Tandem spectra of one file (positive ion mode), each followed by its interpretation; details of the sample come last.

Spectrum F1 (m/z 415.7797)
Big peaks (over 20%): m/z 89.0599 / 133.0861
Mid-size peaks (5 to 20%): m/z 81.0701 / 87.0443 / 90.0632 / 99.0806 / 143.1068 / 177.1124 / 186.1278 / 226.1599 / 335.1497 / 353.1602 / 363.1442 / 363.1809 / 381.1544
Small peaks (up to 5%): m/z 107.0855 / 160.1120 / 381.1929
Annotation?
Small ions: 143.1068 C8H15O2+, 99.0806 C6H11O+, 89.0599 C4H9O2+, 87.0443 C4H7O2+, 81.0701 C6H9+. Commonly read as 89.0599 (polyethylene glycol unit), though other structures fit. RT = 5.8 min

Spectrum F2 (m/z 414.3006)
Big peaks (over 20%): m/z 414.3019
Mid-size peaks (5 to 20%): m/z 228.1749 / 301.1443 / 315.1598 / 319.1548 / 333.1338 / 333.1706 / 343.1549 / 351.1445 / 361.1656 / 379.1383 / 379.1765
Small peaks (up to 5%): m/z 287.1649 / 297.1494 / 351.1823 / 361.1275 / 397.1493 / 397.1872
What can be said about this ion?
Unknown. RT = 5.8 min

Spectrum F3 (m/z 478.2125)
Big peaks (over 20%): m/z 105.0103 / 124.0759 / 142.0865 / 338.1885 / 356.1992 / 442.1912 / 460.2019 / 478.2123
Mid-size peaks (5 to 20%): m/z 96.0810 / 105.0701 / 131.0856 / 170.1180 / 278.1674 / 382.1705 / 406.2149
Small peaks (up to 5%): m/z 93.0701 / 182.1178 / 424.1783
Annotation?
Ranked ion formulas (unconfirmed): C23H38Cl2NO5+ (100% of fragment height). Mass differences fit H2O to 460.2019, 2 H2O to 442.1912. Small ions: 170.1180 C9H16NO2+, 142.0865 C7H12NO2+, 131.0856 C10H11+, 124.0759 C7H10NO+, 105.0701 C8H9+, 96.0810 C6H10N+. RT = 5.8 min

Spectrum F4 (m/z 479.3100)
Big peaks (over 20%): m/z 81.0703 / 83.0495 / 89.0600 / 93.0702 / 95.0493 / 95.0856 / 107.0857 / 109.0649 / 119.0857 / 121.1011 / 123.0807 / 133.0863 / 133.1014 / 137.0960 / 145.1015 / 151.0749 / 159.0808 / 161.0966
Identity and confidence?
Ranked ion formulas (unconfirmed): C24H44N2NaO6+ (96% of fragment height). Small ions: 137.0960 C9H13O+, 123.0807 C8H11O+, 119.0857 C9H11+, 109.0649 C7H9O+, 107.0857 C8H11+, 95.0856 C7H11+, 95.0493 C6H7O+, 93.0702 C7H9+, 89.0600 C4H9O2+, 83.0495 C5H7O+, 81.0703 C6H9+. Commonly read as 89.0600 (polyethylene glycol unit), though other structures fit. RT = 5.9 min

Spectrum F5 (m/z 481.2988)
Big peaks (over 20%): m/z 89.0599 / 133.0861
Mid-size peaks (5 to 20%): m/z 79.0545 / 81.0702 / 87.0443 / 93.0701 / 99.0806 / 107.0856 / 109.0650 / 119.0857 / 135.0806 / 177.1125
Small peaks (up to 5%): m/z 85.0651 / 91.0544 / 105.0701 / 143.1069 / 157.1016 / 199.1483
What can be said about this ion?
Small ions: 119.0857 C9H11+, 109.0650 C7H9O+, 107.0856 C8H11+, 99.0806 C6H11O+, 93.0701 C7H9+, 89.0599 C4H9O2+, 87.0443 C4H7O2+, 81.0702 C6H9+, 79.0545 C6H7+. Commonly read as 89.0599 (polyethylene glycol unit), though other structures fit. RT = 6.0 min

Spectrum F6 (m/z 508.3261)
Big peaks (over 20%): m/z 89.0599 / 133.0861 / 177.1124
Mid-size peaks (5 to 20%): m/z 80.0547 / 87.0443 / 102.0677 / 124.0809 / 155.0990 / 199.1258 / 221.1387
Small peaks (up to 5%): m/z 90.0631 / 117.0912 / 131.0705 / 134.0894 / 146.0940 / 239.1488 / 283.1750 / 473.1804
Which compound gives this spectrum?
The ion is C28H46NO7+. This scan alone may not settle the call. (p = 0.92). RT = 6.0 min.
Peak assignments: 87.0443 C4H7O2+; 131.0705 C6H11O3+

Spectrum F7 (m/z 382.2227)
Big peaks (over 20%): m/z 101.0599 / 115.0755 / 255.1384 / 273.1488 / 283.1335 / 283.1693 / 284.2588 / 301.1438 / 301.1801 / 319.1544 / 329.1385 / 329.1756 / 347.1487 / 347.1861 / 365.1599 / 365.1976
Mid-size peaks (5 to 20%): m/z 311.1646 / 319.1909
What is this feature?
Likely formula C20H28O6 ([M+NH4]+, ion C20H32NO6+). (p = 0.97). RT = 6.3 min.
Peak assignments: 101.0599 C5H9O2+; 115.0755 C6H11O2+; 255.1384 C17H19O2+; 273.1488 C17H21O3+; 283.1335 C18H19O3+; 283.1693 C19H23O2+; 301.1438 C18H21O4+; 301.1801 C19H25O3+; 311.1646 C20H23O3+; 319.1544 C18H23O5+; 319.1909 C19H27O4+; 329.1756 C20H25O4+; 347.1861 C20H27O5+; 365.1976 C20H29O6+

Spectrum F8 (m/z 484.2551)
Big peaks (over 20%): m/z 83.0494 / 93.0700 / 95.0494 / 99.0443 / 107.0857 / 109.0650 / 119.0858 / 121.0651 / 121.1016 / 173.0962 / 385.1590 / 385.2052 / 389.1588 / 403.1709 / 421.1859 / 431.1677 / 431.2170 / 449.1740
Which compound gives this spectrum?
Best ion formula, uncertain: C24H38NO9+. (p = 0.56). RT = 6.3 min.
Peak assignments: 83.0494 C5H7O+; 93.0700 C7H9+; 95.0494 C6H7O+; 99.0443 C5H7O2+; 107.0857 C8H11+; 109.0650 C7H9O+; 119.0858 C9H11+; 121.0651 C8H9O+; 173.0962 C12H13O+; 389.1588 C21H25O7+; 421.1859 C22H29O8+; 431.2170 C20H33NO9+•

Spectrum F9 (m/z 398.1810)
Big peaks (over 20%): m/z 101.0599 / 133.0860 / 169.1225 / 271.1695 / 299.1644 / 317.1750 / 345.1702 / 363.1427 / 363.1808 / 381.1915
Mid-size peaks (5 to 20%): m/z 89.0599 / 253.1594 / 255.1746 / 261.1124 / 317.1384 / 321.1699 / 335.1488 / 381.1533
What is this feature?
Likely formula C19H24O8 ([M+NH4]+, ion C19H28NO8+). (p = 0.91). RT = 6.4 min.
Peak assignments: 89.0599 C4H9O2+; 101.0599 C5H9O2+; 169.1225 C10H17O2+; 253.1594 C18H21O+; 255.1746 C18H23O+; 261.1124 C15H17O4+; 271.1695 C18H23O2+; 317.1384 C18H21O5+; 321.1699 C18H25O5+; 335.1488 C18H23O6+

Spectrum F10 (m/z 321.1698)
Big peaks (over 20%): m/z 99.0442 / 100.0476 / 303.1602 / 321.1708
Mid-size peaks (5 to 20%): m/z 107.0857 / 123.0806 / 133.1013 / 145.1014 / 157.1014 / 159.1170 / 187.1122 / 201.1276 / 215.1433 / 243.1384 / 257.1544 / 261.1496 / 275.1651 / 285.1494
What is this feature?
Likely formula C18H24O5 ([M+H]+, ion C18H25O5+). (p = 0.85). RT = 6.4 min.
Peak assignments: 99.0442 C5H7O2+; 107.0857 C8H11+; 123.0806 C8H11O+; 157.1014 C12H13+; 159.1170 C12H15+; 187.1122 C13H15O+; 201.1276 C14H17O+; 215.1433 C15H19O+; 243.1384 C16H19O2+; 257.1544 C17H21O2+; 261.1496 C16H21O3+; 275.1651 C17H23O3+; 285.1494 C18H21O3+; 303.1602 C18H23O4+; 321.1708 C18H25O5+ (precursor)

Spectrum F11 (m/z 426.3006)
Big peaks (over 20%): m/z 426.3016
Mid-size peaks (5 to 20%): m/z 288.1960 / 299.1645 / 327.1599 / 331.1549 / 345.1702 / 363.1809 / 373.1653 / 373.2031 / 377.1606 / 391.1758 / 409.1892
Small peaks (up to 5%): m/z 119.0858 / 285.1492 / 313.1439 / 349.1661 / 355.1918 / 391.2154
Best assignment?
Small ions: 119.0858 C9H11+. RT = 6.5 min

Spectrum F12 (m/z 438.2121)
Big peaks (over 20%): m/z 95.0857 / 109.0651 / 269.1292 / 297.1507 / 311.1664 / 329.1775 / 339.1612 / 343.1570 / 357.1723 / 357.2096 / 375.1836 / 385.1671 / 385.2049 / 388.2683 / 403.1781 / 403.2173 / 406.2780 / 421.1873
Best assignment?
The ion is C22H32NO8+. This scan alone may not settle the call. RT = 6.5 min

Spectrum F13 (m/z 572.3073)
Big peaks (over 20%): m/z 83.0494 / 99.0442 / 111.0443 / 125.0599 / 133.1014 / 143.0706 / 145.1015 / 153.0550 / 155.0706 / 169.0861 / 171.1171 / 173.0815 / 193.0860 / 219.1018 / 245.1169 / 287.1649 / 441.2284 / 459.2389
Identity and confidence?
Likely formula C28H42O11 ([M+NH4]+, ion C28H46NO11+). (p = 0.88). RT = 6.5 min.
Peak assignments: 83.0494 C5H7O+; 99.0442 C5H7O2+; 111.0443 C6H7O2+; 125.0599 C7H9O2+; 143.0706 C7H11O3+; 153.0550 C8H9O3+; 155.0706 C8H11O3+; 169.0861 C9H13O3+; 171.1171 C13H15+; 173.0815 C8H13O4+; 193.0860 C11H13O3+; 219.1018 C13H15O3+; 245.1169 C15H17O3+; 287.1649 C18H23O3+; 441.2284 C26H33O6+; 459.2389 C26H35O7+

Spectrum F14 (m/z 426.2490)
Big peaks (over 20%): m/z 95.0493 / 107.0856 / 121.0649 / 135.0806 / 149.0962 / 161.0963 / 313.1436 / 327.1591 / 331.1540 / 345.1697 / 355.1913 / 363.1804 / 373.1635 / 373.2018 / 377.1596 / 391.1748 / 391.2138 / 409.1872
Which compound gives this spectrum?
Likely formula C22H32O7 ([M+NH4]+, ion C22H36NO7+). (p = 0.90). RT = 6.9 min.
Peak assignments: 95.0493 C6H7O+; 107.0856 C8H11+; 121.0649 C8H9O+; 149.0962 C10H13O+; 161.0963 C11H13O+; 313.1436 C19H21O4+; 327.1591 C20H23O4+; 331.1540 C19H23O5+; 345.1697 C20H25O5+; 355.1913 C22H27O4+; 363.1804 C20H27O6+; 373.2018 C22H29O5+

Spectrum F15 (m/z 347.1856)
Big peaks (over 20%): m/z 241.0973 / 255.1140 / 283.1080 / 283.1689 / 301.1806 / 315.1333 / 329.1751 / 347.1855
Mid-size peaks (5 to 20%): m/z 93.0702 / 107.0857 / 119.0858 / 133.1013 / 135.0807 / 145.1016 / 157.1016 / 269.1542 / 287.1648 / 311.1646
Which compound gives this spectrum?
The ion is C20H27O5+. (p = 0.97). RT = 7.0 min.
Peak assignments: 93.0702 C7H9+; 107.0857 C8H11+; 119.0858 C9H11+; 157.1016 C12H13+; 269.1542 C18H21O2+; 283.1689 C19H23O2+; 287.1648 C18H23O3+; 301.1806 C19H25O3+; 311.1646 C20H23O3+; 329.1751 C20H25O4+; 347.1855 C20H27O5+ (precursor)

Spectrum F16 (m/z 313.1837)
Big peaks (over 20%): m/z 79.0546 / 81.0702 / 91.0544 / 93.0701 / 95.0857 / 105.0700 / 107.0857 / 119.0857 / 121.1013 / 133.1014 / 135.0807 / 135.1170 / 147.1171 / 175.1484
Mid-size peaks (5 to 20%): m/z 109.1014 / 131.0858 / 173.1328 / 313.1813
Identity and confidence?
Likely formula C17H28O3S ([M+H]+, ion C17H29O3S+). (p = 0.75). RT = 7.1 min.
Peak assignments: 79.0546 C6H7+; 81.0702 C6H9+; 91.0544 C7H7+; 93.0701 C7H9+; 95.0857 C7H11+; 105.0700 C8H9+; 107.0857 C8H11+; 109.1014 C8H13+; 119.0857 C9H11+; 131.0858 C10H11+; 135.1170 C10H15+; 147.1171 C11H15+; 173.1328 C13H17+; 175.1484 C13H19+; 313.1813 C17H29O3S+ (precursor)

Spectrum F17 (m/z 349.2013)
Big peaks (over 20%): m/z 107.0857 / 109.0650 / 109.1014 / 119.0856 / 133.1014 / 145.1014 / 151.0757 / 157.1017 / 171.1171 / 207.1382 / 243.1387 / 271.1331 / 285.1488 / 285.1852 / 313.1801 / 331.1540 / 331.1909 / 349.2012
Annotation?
Likely formula C20H28O5 ([M+H]+, ion C20H29O5+). (p = 0.87). RT = 7.1 min.
Peak assignments: 107.0857 C8H11+; 109.0650 C7H9O+; 109.1014 C8H13+; 119.0856 C9H11+; 151.0757 C9H11O2+; 157.1017 C12H13+; 171.1171 C13H15+; 207.1382 C13H19O2+; 243.1387 C16H19O2+; 271.1331 C17H19O3+; 285.1488 C18H21O3+; 285.1852 C19H25O2+; 313.1801 C20H25O3+; 331.1909 C20H27O4+; 349.2012 C20H29O5+ (precursor)

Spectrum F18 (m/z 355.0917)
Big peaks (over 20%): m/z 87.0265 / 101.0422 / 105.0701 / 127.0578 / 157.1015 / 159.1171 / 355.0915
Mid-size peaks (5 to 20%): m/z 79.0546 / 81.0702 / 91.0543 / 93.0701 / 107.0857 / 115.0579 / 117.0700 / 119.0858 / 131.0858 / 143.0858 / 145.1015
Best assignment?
Ranked ion formulas (unconfirmed): C21H20ClOS+ (96% of fragment height). Small ions: 157.1015 C12H13+, 143.0858 C11H11+, 131.0858 C10H11+, 119.0858 C9H11+, 117.0700 C9H9+, 107.0857 C8H11+, 105.0701 C8H9+, 93.0701 C7H9+, 91.0543 C7H7+, 81.0702 C6H9+, 79.0546 C6H7+. RT = 7.3 min

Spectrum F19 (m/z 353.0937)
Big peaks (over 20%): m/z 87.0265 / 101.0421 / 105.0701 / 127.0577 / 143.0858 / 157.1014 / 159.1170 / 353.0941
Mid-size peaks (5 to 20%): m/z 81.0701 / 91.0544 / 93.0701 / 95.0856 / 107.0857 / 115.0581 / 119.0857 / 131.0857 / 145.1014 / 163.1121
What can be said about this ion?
Small ions: 157.1014 C12H13+, 143.0858 C11H11+, 131.0857 C10H11+, 119.0857 C9H11+, 107.0857 C8H11+, 105.0701 C8H9+, 95.0856 C7H11+, 93.0701 C7H9+, 91.0544 C7H7+, 81.0701 C6H9+. RT = 7.3 min

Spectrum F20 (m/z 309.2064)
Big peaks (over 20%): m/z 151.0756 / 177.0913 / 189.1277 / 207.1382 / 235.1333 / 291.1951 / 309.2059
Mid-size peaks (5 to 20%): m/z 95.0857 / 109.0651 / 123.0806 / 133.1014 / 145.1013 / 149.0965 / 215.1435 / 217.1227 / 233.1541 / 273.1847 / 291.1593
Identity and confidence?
The ion is C18H29O4+. This scan alone may not settle the call. (p = 0.95). RT = 7.3 min.
Peak assignments: 95.0857 C7H11+; 109.0651 C7H9O+; 123.0806 C8H11O+; 149.0965 C10H13O+; 151.0756 C9H11O2+; 177.0913 C11H13O2+; 189.1277 C13H17O+; 207.1382 C13H19O2+; 215.1435 C15H19O+; 233.1541 C15H21O2+; 235.1333 C14H19O3+; 273.1847 C18H25O2+; 291.1951 C18H27O3+; 309.2059 C18H29O4+ (precursor)

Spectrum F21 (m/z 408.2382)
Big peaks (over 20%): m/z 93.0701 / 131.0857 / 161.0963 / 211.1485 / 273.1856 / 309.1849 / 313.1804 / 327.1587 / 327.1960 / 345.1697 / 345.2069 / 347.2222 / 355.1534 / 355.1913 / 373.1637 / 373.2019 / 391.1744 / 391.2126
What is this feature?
Likely formula C22H30O6 ([M+NH4]+, ion C22H34NO6+). (p = 0.90). RT = 7.5 min.
Peak assignments: 93.0701 C7H9+; 131.0857 C10H11+; 161.0963 C11H13O+; 211.1485 C16H19+; 273.1856 C18H25O2+; 309.1849 C21H25O2+; 313.1804 C20H25O3+; 327.1587 C20H23O4+; 327.1960 C21H27O3+; 345.1697 C20H25O5+; 345.2069 C21H29O4+; 347.2222 C21H31O4+; 355.1913 C22H27O4+; 373.2019 C22H29O5+; 391.2126 C22H31O6+

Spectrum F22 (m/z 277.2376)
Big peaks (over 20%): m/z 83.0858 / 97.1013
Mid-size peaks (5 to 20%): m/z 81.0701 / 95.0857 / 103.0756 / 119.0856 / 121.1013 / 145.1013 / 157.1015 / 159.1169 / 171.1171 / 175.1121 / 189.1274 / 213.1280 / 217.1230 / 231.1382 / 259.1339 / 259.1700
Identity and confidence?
Likely formula C15H32O4 ([M+H]+, ion C15H33O4+). (p = 0.86). RT = 7.7 min.
Peak assignments: 81.0701 C6H9+; 83.0858 C6H11+; 95.0857 C7H11+; 97.1013 C7H13+; 103.0756 C5H11O2+; 119.0856 C9H11+

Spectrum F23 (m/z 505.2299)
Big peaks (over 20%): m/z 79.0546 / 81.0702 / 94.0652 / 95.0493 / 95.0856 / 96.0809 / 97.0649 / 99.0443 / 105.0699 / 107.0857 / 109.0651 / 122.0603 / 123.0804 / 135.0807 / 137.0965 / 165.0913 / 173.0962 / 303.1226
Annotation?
Ranked ion formulas (unconfirmed): C24H33N4O8+ (100% of fragment height). Assuming C24H33N4O8+: assigned ions: 303.1226 C17H19O5+, 173.0962 C12H13O+, 165.0913 C10H13O2+, 137.0965 C9H13O+, 123.0804 C8H11O+, 122.0603 C7H8NO+, 109.0651 C7H9O+, 107.0857 C8H11+, 105.0699 C8H9+, 99.0443 C5H7O2+, 97.0649 C6H9O+, 96.0809 C6H10N+, 95.0856 C7H11+, 95.0493 C6H7O+, 94.0652 C6H8N+, 81.0702 C6H9+, 79.0546 C6H7+. RT = 7.7 min

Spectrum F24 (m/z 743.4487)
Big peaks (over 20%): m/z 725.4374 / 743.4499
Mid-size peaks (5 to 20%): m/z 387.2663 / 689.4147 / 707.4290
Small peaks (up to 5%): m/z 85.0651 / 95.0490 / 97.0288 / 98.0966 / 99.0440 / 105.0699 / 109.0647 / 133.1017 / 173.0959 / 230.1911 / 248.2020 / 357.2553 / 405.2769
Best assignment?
Best ion formula, uncertain: C41H63N2O10+. (p = 0.59). RT = 7.7 min.
Peak assignments: 85.0651 C5H9O+; 95.0490 C6H7O+; 97.0288 C5H5O2+; 98.0966 C6H12N+; 99.0440 C5H7O2+; 105.0699 C8H9+; 109.0647 C7H9O+; 173.0959 C12H13O+; 230.1911 C16H24N+; 248.2020 C16H26NO+; 357.2553 C22H33N2O2+; 707.4290 C41H59N2O8+; 725.4374 C41H61N2O9+; 743.4499 C41H63N2O10+ (precursor)

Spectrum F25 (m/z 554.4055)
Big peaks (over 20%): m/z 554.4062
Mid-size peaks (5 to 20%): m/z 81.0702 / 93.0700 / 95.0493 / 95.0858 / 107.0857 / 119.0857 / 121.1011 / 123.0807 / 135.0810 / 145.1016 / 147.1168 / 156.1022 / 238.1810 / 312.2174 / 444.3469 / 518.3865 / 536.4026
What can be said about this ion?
The ion is C31H56NO7+. (p = 0.91). RT = 7.9 min.
Peak assignments: 81.0702 C6H9+; 93.0700 C7H9+; 95.0493 C6H7O+; 95.0858 C7H11+; 107.0857 C8H11+; 119.0857 C9H11+; 123.0807 C8H11O+; 147.1168 C11H15+; 156.1022 C8H14NO2+; 238.1810 C14H24NO2+; 312.2174 C17H30NO4+; 444.3469 C28H46NO3+; 518.3865 C31H52NO5+; 554.4062 C31H56NO7+ (precursor)

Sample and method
Source given for the study: Ocean Environmental Samples
Acquired on: Q Exactive
Sample: method: Q Exactive
Study: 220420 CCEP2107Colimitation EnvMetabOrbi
Tags: Ocean
